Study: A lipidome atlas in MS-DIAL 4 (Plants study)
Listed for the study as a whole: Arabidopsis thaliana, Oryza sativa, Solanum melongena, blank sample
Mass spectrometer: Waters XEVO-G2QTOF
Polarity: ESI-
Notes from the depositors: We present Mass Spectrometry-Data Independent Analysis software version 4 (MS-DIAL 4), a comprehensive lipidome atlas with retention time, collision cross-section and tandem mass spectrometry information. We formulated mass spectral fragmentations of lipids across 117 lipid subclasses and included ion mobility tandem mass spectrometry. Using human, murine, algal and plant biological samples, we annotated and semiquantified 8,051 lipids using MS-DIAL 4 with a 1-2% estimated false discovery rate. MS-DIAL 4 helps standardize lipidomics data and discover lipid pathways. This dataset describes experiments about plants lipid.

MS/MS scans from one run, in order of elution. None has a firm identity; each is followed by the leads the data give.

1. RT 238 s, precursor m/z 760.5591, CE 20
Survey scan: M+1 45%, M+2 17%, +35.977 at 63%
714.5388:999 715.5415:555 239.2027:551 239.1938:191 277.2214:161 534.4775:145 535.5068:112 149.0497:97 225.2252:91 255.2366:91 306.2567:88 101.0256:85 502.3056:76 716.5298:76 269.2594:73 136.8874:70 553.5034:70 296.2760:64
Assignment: Fragment formulas: 715.5415 C40H75O10-, 534.4775 C30H64NO6-, 239.2027 C15H27O2-. The ion is C41H78NO11-. (p = 0.90)

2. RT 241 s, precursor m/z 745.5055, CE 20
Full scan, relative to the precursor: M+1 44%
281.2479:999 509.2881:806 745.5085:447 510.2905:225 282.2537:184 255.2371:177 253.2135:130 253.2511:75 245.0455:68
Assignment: Likely formula C40H75O10P ([M-H]-, ion C40H74O10P-). Likely class: Glycerophospholipids. This scan alone may not settle the call. (p = 0.92)

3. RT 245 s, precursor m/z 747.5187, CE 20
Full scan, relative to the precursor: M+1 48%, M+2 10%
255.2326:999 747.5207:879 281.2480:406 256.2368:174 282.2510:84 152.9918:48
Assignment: Main product ions: 281.2480 C18H33O2-, 255.2326 C16H31O2-. Tentative composition C40H76O10P-.

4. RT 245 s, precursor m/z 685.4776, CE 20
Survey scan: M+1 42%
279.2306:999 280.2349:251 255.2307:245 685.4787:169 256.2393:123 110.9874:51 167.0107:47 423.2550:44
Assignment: The ion is C38H70O8P-. This scan alone may not settle the call.

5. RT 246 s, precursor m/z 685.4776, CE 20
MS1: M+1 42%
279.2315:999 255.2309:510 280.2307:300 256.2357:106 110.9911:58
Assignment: Likely formula C38H71O8P ([M-H]-, ion C38H70O8P-). Likely class: Glycerophospholipids. This scan alone may not settle the call. (p = 0.91)

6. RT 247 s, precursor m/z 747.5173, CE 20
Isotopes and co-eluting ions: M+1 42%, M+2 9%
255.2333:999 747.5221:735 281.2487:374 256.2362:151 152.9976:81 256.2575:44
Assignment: Likely formula C40H77O10P ([M-H]-, ion C40H76O10P-). Likely class: Glycerophospholipids. This scan alone may not settle the call. (p = 0.93)

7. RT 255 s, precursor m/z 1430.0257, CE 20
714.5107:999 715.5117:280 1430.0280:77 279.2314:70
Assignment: The ion is C78H147N2O16P2-. This ion alone may not settle the call. Some main peaks are unassigned, so the spectrum may be mixed.

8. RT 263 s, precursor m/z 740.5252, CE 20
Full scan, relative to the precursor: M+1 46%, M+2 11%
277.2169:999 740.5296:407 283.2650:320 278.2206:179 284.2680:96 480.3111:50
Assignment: Assigned ions: 283.2650 C18H35O2-, 277.2169 C18H29O2-. A weak lead: PE 36:3, C41H76NO8P, [M-H]-. (p = 0.50)

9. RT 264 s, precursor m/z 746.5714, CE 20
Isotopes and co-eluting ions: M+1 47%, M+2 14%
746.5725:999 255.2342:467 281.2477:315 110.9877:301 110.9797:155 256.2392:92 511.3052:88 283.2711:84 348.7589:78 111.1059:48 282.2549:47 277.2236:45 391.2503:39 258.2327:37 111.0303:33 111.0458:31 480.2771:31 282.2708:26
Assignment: Fragment formulas: 391.2503 C23H35O5-, 281.2477 C18H33O2-, 255.2342 C16H31O2-, 111.0458 C6H7O2-, 111.0303 C2H7O5-. Tentative composition C41H81NO8P-. (p = 0.75)

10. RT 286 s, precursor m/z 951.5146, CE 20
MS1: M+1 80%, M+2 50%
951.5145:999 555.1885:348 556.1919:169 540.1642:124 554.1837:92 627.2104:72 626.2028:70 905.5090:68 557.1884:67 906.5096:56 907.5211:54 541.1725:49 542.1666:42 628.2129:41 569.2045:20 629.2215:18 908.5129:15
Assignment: Losses from the precursor: CO2 to 907.5211, CH2O2 to 905.5090.

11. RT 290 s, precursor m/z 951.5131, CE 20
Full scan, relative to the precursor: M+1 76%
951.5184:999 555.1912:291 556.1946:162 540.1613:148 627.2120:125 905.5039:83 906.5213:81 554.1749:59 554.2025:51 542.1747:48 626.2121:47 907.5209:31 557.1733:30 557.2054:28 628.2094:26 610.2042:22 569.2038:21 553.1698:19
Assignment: Losses from the precursor: CO2 to 907.5209, CH2O2 to 905.5039.

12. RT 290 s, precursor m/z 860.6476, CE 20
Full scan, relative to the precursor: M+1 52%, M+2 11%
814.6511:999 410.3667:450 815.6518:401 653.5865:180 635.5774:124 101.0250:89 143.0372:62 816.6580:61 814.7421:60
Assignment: Fragments: 653.5865 C44H77O3-, 635.5774 C44H75O2-, 410.3667 C25H48NO3-, 101.0250 C4H5O3-. The ion is C47H90NO12-. Likely class: Sphingolipids. (p = 1.00)

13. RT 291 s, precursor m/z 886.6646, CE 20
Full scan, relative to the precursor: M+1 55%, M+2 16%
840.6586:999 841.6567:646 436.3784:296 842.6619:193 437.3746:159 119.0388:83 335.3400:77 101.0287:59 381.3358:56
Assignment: The ion is C49H92NO12-. This scan alone may not settle the call. (p = 0.96)

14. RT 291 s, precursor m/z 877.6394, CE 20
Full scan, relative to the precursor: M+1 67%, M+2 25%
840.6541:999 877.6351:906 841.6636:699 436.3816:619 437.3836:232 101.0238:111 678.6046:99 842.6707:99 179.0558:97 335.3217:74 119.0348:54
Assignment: A weak lead: HexCer 42:2;O4, C48H91NO10, [M+Cl]-. What was isolated is the M+1 isotope of that ion. (p = 0.90)

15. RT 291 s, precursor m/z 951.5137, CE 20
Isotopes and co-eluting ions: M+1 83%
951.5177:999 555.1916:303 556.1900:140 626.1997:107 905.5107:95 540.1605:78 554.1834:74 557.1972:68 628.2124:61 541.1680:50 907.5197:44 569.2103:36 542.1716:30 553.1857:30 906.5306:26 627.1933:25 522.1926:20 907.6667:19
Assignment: Losses from the precursor: CO2 to 907.5197, CH2O2 to 905.5107.

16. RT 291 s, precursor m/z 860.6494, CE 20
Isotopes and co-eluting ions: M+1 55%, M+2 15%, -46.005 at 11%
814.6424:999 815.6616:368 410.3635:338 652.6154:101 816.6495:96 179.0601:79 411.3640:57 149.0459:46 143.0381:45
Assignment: The ion is C47H90NO12-. This scan alone may not settle the call. (p = 0.96)

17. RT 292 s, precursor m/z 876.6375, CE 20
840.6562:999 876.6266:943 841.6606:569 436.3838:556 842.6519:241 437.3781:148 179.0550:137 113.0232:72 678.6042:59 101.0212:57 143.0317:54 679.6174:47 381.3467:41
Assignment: Fragment formulas: 840.6562 C48H90NO10-, 437.3781 C31H49O-. A weak lead: HexCer 42:2;O4, C48H91NO10, [M+Cl]-. (p = 0.96)

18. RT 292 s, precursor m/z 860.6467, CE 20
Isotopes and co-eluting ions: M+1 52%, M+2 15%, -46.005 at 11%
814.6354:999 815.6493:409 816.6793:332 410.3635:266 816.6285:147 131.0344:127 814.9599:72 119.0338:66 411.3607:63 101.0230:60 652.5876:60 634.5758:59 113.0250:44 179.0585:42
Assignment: Assigned ions: 411.3607 C29H47O-, 410.3635 C25H48NO3-, 131.0344 C5H7O4-. The ion is C47H90NO12-.

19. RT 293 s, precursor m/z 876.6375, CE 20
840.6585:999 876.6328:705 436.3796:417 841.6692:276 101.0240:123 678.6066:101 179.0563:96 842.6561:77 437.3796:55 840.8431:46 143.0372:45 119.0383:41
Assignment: Fragments: 840.6585 C48H90NO10-, 678.6066 C42H80NO5-, 437.3796 C31H49O-, 436.3796 C27H50NO3-, 179.0563 C6H11O6-, 101.0240 C4H5O3-. A weak lead: HexCer 42:2;O4, C48H91NO10, [M+Cl]-. (p = 0.96)

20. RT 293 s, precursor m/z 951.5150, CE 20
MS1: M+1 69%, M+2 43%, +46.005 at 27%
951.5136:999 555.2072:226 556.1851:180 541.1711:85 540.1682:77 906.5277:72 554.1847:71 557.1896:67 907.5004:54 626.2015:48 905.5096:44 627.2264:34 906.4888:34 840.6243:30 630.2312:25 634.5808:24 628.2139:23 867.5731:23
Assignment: Losses from the precursor: CH3NO to 906.4888, CH2O2 to 905.5096.

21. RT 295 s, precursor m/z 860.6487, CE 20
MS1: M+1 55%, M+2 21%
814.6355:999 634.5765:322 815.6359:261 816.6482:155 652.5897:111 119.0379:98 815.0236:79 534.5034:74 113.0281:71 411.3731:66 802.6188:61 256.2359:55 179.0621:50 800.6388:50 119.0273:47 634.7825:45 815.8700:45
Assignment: Assigned ions: 652.5897 C40H78NO5-, 634.5765 C40H76NO4-. The ion is C47H90NO12-.

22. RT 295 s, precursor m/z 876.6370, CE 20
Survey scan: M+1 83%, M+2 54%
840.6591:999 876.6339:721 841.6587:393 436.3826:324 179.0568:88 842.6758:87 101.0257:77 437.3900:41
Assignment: Main product ions: 840.6591 C48H90NO10-, 437.3900 C29H54Cl-, 436.3826 C27H50NO3-, 179.0568 C6H11O6-. A weak lead: HexCer 42:2;O4, C48H91NO10, [M+Cl]-. (p = 0.96)

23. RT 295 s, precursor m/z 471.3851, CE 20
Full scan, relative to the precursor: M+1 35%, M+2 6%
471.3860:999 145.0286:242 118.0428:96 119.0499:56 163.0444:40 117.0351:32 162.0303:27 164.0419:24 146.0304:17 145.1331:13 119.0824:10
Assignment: Peaks explained: 145.0286 C9H5O2-, 119.0499 C8H7O-, 117.0351 C8H5O-. [M-H]- of C31H52O3; probably docosyl 3-(4-hydroxyphenyl)prop-2-enoate, CCCCCCCCCCCCCCCCCCCCCCOC(=O)C=Cc1ccc(O)cc1 or a near isomer. Likely class: Cinnamic acids and derivatives. (p = 0.73).
Possible structures for C31H52O3 [M-H]- (probability): docosyl 3-(4-hydroxyphenyl)prop-2-enoate, CCCCCCCCCCCCCCCCCCCCCCOC(=O)C=Cc1ccc(O)cc1: 73% | something else: 27%

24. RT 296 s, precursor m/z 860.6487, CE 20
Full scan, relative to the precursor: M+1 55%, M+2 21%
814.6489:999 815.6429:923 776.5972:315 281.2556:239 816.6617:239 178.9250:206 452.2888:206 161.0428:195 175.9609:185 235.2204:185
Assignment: The ion is C47H90NO12-. This scan alone may not settle the call.

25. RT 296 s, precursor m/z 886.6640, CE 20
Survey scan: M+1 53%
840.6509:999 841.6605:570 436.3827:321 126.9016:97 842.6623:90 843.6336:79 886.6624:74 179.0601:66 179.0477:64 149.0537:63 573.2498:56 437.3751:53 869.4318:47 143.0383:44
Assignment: The ion is C49H92NO12-. This scan alone may not settle the call.
